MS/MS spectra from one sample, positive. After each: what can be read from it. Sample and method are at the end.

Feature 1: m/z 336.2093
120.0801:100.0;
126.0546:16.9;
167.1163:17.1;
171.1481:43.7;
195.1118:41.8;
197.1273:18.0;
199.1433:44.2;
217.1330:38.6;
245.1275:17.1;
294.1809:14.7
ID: By mass alone: 126.0546 C6H8NO2+, 120.0801 C8H10N+. No confident formula. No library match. Elutes at 307 s.

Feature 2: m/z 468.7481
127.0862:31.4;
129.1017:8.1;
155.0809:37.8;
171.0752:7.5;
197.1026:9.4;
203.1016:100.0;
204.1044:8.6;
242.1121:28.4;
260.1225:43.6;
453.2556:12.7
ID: By mass alone: 171.0752 C7H11N2O3+, 155.0809 C7H11N2O2+, 129.1017 C6H13N2O+, 127.0862 C6H11N2O+. No confident formula. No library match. Elutes at 213 s.

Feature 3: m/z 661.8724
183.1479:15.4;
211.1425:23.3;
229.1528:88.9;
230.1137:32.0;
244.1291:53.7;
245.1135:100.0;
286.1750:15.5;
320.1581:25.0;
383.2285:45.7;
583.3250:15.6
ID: No confident formula. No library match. Elutes at 310 s.

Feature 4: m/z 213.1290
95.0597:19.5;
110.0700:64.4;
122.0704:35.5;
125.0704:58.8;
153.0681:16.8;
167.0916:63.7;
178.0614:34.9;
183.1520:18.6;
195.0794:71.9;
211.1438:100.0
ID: No confident formula. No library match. Elutes at 165 s.

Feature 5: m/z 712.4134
183.1233:4.8 (C8H15N4O+);
215.1374:2.9 (C10H19N2O3+);
223.1177:4.4;
229.1535:11.9 (C11H21N2O3+);
320.1695:4.1;
439.2437:10.5;
440.2462:2.9;
467.2395:2.6;
599.3289:7.9 (C29H43N8O6+);
712.4137:100.0 (C35H54N9O7+ precursor)
ID: Tentative composition C35H54N9O7+. Elutes at 279 s.

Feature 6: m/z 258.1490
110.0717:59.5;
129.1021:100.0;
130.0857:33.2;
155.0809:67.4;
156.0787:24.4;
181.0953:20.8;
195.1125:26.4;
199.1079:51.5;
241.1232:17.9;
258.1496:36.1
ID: Losses from the precursor: NH3 to 241.1232. No confident formula. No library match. Elutes at 61 s.

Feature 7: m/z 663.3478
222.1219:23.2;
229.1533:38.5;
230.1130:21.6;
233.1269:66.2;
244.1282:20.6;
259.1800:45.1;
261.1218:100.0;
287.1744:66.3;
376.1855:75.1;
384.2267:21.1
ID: No confident formula. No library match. Elutes at 361 s.

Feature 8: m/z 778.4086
155.0809:20.8 (C7H11N2O2+);
244.1281:37.4 (C10H18N3O4+);
357.1758:20.1;
422.2391:12.5;
454.2281:82.7;
455.2308:18.6;
511.2498:37.6 (C22H35N6O8+);
537.3752:13.0;
592.3080:10.8;
778.4091:100.0 (C35H56N9O11+ precursor)
ID: C35H56N9O11+; most likely C35H55N9O11 as [M+H]+. No structure assigned. Elutes at 240 s.
Chance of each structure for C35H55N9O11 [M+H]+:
CC(C)CC(NC(=O)C1CCCN1C(=O)CN)C(=O)NCC(=O)N1CCCC1C(=O)N1CC(O)CC1C(=O)NCC(=O)N1CCCC1C(=O)NC(C)C(=O)O (in silico): 0.11
none of these: 0.89

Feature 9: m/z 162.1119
102.0921:72.7;
103.0386:74.7 (C4H7O3+ (C3H9N lost));
103.0947:6.7;
104.0443:3.1;
110.0701:3.8;
116.1057:2.5;
118.0649:2.3;
128.0716:2.3;
154.0711:2.3;
162.1125:100.0 (C7H16NO3+ precursor)
ID: The ion is C7H16NO3+. A better scan would help confirm this. Elutes at 56 s.

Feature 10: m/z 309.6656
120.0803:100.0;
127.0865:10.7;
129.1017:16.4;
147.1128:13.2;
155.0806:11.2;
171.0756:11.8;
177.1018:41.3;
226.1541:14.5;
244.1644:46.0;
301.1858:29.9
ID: No confident formula. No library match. Elutes at 215 s.

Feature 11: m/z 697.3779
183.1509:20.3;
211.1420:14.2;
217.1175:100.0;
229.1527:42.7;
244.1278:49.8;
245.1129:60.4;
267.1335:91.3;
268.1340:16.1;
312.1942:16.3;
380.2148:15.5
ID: No confident formula. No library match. Elutes at 359 s.

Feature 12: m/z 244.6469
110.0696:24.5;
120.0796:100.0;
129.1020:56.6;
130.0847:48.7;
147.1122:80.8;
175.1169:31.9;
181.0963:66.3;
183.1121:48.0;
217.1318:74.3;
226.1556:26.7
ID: No confident formula. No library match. Elutes at 212 s.

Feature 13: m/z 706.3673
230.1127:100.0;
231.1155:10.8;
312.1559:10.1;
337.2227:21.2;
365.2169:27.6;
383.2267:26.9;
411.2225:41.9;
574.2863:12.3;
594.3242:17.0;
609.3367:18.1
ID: Tentative formulas, best first: C37H53N3NaO9+ (97% of fragment height). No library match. Elutes at 355 s.

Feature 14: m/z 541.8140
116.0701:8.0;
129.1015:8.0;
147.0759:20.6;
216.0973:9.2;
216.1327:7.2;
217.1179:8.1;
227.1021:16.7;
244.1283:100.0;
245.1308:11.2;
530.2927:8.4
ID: By mass alone: 147.0759 C5H11N2O3+, 129.1015 C6H13N2O+, 116.0701 C5H10NO2+. No confident formula. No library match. Elutes at 243 s.

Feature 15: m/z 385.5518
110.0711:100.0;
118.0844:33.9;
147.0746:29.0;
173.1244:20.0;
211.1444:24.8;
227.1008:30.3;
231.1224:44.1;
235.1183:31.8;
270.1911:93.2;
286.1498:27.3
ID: By mass alone: 110.0711 C5H8N3+. No confident formula. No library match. Elutes at 187 s.

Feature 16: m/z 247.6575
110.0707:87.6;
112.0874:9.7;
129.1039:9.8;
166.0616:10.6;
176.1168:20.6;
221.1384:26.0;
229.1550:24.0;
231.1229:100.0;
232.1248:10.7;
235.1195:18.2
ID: No confident formula. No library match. Elutes at 70 s.

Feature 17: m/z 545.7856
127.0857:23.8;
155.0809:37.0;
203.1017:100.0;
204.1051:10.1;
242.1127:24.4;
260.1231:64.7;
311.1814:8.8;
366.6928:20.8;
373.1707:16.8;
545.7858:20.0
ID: By mass alone: 155.0809 C7H11N2O2+, 127.0857 C6H11N2O+. No confident formula. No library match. Elutes at 219 s.

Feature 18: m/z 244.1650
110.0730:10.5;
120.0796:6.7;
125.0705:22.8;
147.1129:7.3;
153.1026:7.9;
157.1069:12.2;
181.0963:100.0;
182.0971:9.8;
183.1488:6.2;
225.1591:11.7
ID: By mass alone: 125.0705 C6H9N2O+. Tentative formulas, best first: C11H22N3O3+ (36% of fragment height). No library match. Elutes at 170 s.

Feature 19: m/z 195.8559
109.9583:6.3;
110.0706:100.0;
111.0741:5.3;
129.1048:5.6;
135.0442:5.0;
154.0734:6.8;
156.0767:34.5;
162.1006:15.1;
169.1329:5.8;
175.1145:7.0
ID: No confident formula. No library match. Elutes at 49 s.

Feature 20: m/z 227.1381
114.0546:13.4 (C5H8NO2+);
114.0910:20.5 (C6H12NO+);
125.0714:4.7 (C6H9N2O+);
136.1114:21.7 (C9H14N+ (C2H5NO3 lost));
143.0808:5.5 (C6H11N2O2+ (C5H8O lost));
153.1381:9.2 (C9H17N2+ (C2H2O3 lost));
170.0682:18.4 (C7H10N2O3+•);
181.0968:6.0 (C9H13N2O2+ (C2H6O lost));
199.1432:26.6 (C10H19N2O2+ (CO lost));
227.1380:100.0 (C11H19N2O3+ precursor)
ID: [M+H]+ of C11H18N2O3; a weak lead is cyclo(L-Leu-L-4-Hyp), CC(C)CC1NC(=O)C2CC(O)CN2C1=O or something close to it. Class: Carboxylic acids and derivatives. Elutes at 268 s.
Chance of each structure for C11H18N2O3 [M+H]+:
cyclo(L-Leu-L-4-Hyp), CC(C)CC1NC(=O)C2CC(O)CN2C1=O: 0.14
CCC(C)C1NC(=O)C2CC(O)CN2C1=O: 0.06
none of these: 0.80

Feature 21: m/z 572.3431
169.1324:38.2 (C9H17N2O+);
197.1274:36.8 (C10H17N2O2+);
217.1321:34.3 (C13H17N2O+);
245.1279:32.4 (C14H17N2O2+);
279.1696:21.0 (C15H23N2O3+);
342.1807:10.3 (C19H24N3O3+);
360.1907:11.5 (C19H26N3O4+);
376.2223:39.2 (C20H30N3O4+);
473.2743:100.0 (C25H37N4O5+ (C5H9NO lost));
474.2772:32.1
ID: [M+H]+ of C30H45N5O6; a weak lead is CC(C)CC(NC(=O)C(Cc1ccccc1)NC(=O)C1CCCN1C(=O)C1CCCN1C(=O)C(N)C(C)C)C(=O)O or something close to it. Class: Polypeptides. Elutes at 299 s.
Chance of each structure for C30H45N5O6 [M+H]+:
CC(C)CC(NC(=O)C(Cc1ccccc1)NC(=O)C1CCCN1C(=O)C1CCCN1C(=O)C(N)C(C)C)C(=O)O: 0.30
CCC(C)C(NC(=O)C(Cc1ccccc1)NC(=O)C1CCCN1C(=O)C1CCCN1C(=O)C(N)C(C)C)C(=O)O (in silico): 0.03
none of these: 0.67

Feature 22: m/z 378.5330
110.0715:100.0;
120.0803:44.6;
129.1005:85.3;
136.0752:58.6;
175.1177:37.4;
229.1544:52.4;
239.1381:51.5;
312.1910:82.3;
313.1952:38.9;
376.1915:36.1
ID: By mass alone: 136.0752 C8H10NO+, 120.0803 C8H10N+. No confident formula. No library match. Elutes at 217 s.

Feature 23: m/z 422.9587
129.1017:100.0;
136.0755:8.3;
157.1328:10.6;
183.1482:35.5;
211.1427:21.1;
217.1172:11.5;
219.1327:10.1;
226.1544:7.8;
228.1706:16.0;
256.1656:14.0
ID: By mass alone: 157.1328 C8H17N2O+, 136.0755 C8H10NO+, 129.1017 C6H13N2O+. No confident formula. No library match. Elutes at 222 s.

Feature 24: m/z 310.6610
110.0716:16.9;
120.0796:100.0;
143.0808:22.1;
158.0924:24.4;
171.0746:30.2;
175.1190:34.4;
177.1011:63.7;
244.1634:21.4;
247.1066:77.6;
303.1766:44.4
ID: No confident formula. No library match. Elutes at 207 s.

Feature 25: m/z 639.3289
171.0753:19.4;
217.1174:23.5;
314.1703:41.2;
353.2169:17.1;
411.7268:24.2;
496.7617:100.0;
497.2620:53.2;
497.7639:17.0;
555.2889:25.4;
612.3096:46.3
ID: By mass alone: 171.0753 C7H11N2O3+. No confident formula. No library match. Elutes at 244 s.

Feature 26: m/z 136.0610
107.0448:3.6;
109.0488:4.5;
110.0566:2.1;
119.0349:100.0 (C5H3N4+ (NH3 lost));
120.0356:10.7;
121.0403:2.0;
136.0607:70.3 (C5H6N5+ precursor)
ID: The ion is C5H6N5+. Class: Imidazopyrimidines. A better scan would help confirm this. Elutes at 69 s.

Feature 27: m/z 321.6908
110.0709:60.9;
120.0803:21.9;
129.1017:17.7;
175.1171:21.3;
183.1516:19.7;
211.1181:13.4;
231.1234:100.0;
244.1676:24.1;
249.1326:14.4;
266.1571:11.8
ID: By mass alone: 120.0803 C8H10N+, 110.0709 C5H8N3+. No confident formula. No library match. Elutes at 194 s.

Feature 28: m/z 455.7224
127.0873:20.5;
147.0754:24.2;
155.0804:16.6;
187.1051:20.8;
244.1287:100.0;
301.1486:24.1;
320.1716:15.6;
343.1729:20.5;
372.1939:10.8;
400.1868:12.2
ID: By mass alone: 147.0754 C5H11N2O3+. No confident formula. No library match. Elutes at 104 s.

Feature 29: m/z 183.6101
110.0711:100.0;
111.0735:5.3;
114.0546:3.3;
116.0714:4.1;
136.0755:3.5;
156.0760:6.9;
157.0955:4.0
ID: No confident formula. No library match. Elutes at 103 s.

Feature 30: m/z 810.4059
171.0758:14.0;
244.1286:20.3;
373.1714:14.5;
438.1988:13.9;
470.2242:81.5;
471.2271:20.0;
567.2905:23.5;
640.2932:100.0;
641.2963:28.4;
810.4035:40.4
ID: By mass alone: 171.0758 C7H11N2O3+. No confident formula. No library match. Elutes at 229 s.

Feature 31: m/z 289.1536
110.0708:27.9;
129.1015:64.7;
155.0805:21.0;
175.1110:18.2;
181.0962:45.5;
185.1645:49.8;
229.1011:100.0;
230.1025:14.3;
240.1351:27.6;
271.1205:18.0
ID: By mass alone: 129.1015 C6H13N2O+, 110.0708 C5H8N3+. No confident formula. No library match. Elutes at 131 s.

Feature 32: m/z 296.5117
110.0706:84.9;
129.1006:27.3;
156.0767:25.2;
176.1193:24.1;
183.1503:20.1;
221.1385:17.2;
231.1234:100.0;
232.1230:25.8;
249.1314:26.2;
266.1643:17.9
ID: No confident formula. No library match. Elutes at 47 s.

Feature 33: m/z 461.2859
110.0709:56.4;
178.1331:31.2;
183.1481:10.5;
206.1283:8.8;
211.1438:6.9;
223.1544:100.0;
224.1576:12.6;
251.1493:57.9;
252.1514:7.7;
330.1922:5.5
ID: By mass alone: 110.0709 C5H8N3+. Tentative formulas, best first: C23H37N6O4+ (90% of fragment height). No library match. Elutes at 256 s.

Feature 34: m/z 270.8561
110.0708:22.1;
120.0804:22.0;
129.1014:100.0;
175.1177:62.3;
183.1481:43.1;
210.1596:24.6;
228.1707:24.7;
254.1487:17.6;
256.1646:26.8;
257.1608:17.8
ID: No confident formula. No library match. Elutes at 237 s.

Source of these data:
Sample origin: Cutibacterium acnes
Mass spectrometer: maXis
Preparation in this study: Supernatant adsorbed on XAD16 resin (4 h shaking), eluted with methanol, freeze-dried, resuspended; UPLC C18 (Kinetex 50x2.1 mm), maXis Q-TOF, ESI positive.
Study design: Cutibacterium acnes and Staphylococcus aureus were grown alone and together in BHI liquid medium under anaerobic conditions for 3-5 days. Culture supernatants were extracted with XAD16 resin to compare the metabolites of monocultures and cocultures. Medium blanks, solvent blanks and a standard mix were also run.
Medium: BHI liquid medium
Strain: KPA171202
Treatment: monoculture
Method: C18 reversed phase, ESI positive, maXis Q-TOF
Material: culture supernatant XAD16 extract
Setting: anaerobic culture
Dataset: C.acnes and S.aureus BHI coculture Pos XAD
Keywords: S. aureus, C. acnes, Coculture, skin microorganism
